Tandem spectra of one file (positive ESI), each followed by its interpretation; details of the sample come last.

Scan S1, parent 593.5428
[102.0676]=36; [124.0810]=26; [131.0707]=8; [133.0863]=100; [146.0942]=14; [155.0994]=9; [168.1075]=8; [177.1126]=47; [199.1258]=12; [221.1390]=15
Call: Fragments with one fitting formula: 133.0863 C6H13O3+, 131.0707 C6H11O3+. Often a marker: 133.0863 (polyethylene glycol unit); isomers are possible. It comes off at 128 s.

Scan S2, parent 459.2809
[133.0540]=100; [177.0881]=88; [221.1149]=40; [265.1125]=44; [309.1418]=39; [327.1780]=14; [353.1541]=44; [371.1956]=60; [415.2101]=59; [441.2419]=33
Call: Tentative composition C20H43O11+. This ion alone may not settle the call. Much of the strong signal is not assigned to this ion. It comes off at 139 s.

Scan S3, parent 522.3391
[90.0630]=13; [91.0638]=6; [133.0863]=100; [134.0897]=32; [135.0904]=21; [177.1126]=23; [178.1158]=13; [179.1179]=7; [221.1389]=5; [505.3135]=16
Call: Mass differences fit NH3 to 505.3135. Fragments with one fitting formula: 133.0863 C6H13O3+. Often a marker: 133.0863 (polyethylene glycol unit); isomers are possible. It comes off at 142 s.

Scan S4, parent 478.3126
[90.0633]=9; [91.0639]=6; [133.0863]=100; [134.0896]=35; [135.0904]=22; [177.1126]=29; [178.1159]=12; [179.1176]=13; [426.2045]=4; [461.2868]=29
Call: Mass differences fit NH3 to 461.2868. Fragments with one fitting formula: 133.0863 C6H13O3+. Often a marker: 133.0863 (polyethylene glycol unit); isomers are possible. It comes off at 142 s.

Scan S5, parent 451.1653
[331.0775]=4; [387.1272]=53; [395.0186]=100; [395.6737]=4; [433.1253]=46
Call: Tentative composition C23H24ClN6O2+. Much of the strong signal is not assigned to this ion. It comes off at 238 s.

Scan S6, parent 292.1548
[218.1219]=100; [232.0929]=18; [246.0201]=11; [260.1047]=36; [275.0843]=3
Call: Tentative composition C16H22NO4+. Much of the strong signal is not assigned to this ion. It comes off at 238 s.

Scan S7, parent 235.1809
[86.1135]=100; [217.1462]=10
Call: Tentative composition C14H23N2O+. Much of the strong signal is not assigned to this ion. It comes off at 307 s.

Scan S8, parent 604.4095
[103.0390]=100 C4H7O3+; [121.0650]=23 C8H9O+; [133.0863]=34 C6H13O3+; [147.0809]=10 C10H11O+; [165.0916]=24 C10H13O2+; [209.1177]=10 C12H17O3+; [247.2064]=17 C17H27O+; [261.2218]=18 C18H29O+; [291.2326]=24 C19H31O2+; [305.2484]=28 C20H33O2+
Call: [M+NH4]+ of C31H54O10; best candidate, uncertain: CCCCCCCCCc1ccc(OCCOCCOCCOCCOCCOCCOCCOCC(=O)O)cc1. Confidence 0.64. It comes off at 417 s.
Candidates for C31H54O10 [M+NH4]+, with the chance of each: CCCCCCCCCc1ccc(OCCOCCOCCOCCOCCOCCOCCOCC(=O)O)cc1 0.64; CCC(C)CCC(CC)c1ccc(OCCOCCOCCOCCOCCOCCOCCOCC(=O)O)cc1 0.06; none of these 0.30

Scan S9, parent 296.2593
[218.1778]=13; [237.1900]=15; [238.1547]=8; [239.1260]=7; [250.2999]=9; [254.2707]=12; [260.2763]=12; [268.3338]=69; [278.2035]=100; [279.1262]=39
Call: Tentative composition C18H34NO2+. It comes off at 557 s.

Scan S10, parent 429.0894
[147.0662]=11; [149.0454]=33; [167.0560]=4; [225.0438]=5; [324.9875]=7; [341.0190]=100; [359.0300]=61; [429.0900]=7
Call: Reads as siloxane background ion. Confidence 0.95. It comes off at 1363 s.

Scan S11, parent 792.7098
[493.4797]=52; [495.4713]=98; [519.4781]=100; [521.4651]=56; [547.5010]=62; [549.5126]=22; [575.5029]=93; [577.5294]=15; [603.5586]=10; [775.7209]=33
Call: Ion formula C49H94NO6+; adduct and structure open. It comes off at 1592 s.

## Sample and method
MS platform: LTQ Velos ETD
Method: lipidomics LC-MS/MS positive mode
Run type: pooled QC
Dataset: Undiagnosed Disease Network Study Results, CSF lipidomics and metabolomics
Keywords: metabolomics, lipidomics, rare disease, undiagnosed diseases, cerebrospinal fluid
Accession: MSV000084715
